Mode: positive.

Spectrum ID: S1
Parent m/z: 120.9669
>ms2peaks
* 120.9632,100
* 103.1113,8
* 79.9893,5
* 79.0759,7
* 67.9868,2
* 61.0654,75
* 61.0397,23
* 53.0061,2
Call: No confident formula. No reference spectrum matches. Eluted at 23 s.

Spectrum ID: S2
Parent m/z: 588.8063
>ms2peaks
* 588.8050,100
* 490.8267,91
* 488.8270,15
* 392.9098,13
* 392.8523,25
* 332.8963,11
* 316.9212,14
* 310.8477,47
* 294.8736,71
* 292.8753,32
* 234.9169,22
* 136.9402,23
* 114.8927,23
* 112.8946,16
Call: Likely inorganic or metal-containing ion. (p = 0.80). Eluted at 24 s.

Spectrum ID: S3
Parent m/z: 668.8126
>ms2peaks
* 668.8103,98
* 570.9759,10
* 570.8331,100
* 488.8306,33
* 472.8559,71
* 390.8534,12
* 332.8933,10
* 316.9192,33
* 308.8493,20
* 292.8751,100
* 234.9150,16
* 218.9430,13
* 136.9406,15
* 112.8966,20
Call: Likely inorganic or metal-containing ion. (p = 0.80). Eluted at 25 s.

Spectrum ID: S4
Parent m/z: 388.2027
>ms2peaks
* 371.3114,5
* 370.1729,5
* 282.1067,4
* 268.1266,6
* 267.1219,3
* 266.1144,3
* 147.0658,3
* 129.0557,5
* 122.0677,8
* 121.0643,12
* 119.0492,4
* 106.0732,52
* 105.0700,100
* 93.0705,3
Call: Small ions: 129.0557 C6H9O3+, 105.0700 C8H9+. No confident formula. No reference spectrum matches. Eluted at 31 s.

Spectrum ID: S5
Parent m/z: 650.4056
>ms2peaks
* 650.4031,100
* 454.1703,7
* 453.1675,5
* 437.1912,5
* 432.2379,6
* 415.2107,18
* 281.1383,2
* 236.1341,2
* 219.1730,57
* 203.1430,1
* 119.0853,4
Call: Small ions: 119.0853 C9H11+. Ranked ion formulas (unconfirmed): C39H56NO7+ (72% of fragment height). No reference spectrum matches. Eluted at 34 s.

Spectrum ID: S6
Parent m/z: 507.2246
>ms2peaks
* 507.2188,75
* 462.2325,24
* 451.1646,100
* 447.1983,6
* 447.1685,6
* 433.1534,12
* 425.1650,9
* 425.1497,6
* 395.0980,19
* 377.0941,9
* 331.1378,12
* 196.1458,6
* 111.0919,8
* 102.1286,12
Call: Mass differences fit C4H8 to 451.1646. Small ions: 111.0919 C6H11N2+, 102.1286 C6H16N+. No confident formula. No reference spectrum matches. Eluted at 53 s.

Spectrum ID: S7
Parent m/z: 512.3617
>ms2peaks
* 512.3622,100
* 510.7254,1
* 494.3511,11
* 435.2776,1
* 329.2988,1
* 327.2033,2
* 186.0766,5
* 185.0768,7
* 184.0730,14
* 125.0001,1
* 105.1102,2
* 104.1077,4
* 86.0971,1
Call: Mass differences fit H2O to 494.3511. Small ions: 104.1077 C5H14NO+, 86.0971 C5H12N+. Often a marker: 104.1077 (choline); isomers are possible. No confident formula. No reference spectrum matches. Eluted at 115 s.

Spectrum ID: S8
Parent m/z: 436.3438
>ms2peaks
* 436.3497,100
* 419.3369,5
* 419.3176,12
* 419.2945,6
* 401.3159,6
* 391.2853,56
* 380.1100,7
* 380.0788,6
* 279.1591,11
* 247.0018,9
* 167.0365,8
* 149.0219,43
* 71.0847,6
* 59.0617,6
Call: Mass differences fit NH3 to 419.3176, C2H7N to 391.2853. Small ions: 71.0847 C5H11+. No confident formula. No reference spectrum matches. Eluted at 125 s.

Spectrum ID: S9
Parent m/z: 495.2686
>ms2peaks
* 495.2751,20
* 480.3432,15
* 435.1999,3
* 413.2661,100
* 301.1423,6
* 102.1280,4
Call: Ranked ion formulas (unconfirmed): C25H39N2O8+ (70% of fragment height). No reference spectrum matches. Eluted at 175 s.

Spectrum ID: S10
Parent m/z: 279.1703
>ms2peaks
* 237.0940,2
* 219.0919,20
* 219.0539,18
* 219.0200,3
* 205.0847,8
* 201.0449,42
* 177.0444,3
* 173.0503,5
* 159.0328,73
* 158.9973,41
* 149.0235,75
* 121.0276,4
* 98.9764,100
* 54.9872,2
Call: Tentative composition C15H23N2O3+. The call may need more than this one scan. Much of the strong signal is not assigned to this ion. Eluted at 189 s.

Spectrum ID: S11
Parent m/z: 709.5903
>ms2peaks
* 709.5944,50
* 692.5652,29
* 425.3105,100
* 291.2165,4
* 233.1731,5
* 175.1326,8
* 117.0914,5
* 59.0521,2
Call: Mass differences fit NH3 to 692.5652. Small ions: 117.0914 C6H13O2+. No confident formula. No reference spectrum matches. Eluted at 224 s.

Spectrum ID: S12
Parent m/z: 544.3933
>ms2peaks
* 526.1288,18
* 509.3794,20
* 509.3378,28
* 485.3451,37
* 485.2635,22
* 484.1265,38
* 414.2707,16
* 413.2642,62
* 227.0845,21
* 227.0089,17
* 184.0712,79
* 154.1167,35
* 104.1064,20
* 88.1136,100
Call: Small ions: 104.1064 C5H14NO+. Often a marker: 104.1064 (choline); isomers are possible. No confident formula. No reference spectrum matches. Eluted at 226 s.

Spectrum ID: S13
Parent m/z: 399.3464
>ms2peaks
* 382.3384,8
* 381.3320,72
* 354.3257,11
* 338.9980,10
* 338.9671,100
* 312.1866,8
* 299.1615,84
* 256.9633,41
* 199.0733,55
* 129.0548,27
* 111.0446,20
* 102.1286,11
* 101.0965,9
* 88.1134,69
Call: Mass differences fit CH3NO to 354.3257. Small ions: 111.0446 C6H7O2+, 102.1286 C6H16N+, 101.0965 C6H13O+. No confident formula. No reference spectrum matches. Eluted at 231 s.

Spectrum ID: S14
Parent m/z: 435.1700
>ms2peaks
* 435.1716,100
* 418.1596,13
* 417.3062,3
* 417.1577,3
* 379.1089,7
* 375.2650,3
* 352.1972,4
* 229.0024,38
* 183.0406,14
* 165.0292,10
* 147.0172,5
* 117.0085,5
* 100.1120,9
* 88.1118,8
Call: Mass differences fit C4H8 to 379.1089. Small ions: 100.1120 C6H14N+, 88.1118 C5H14N+. No confident formula. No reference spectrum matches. Eluted at 235 s.

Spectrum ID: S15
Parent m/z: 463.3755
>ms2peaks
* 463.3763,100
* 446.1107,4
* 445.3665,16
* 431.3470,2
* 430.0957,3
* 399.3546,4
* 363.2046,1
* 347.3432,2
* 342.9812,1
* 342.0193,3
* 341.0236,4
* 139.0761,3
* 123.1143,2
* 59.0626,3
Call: Mass differences fit H2O to 445.3665. Ranked ion formulas (unconfirmed): C29H51O4+ (22% of fragment height); C24H51N2O6+ (31% of fragment height). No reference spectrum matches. Eluted at 258 s.

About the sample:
Organism or sample type: Rattus norvegicus
Time: 14 week of age
Strain: low capacity runner (LCR)
Material: plasma
Sex: Male
Method: RP LC-QTOF
Treatment: untrained control
Data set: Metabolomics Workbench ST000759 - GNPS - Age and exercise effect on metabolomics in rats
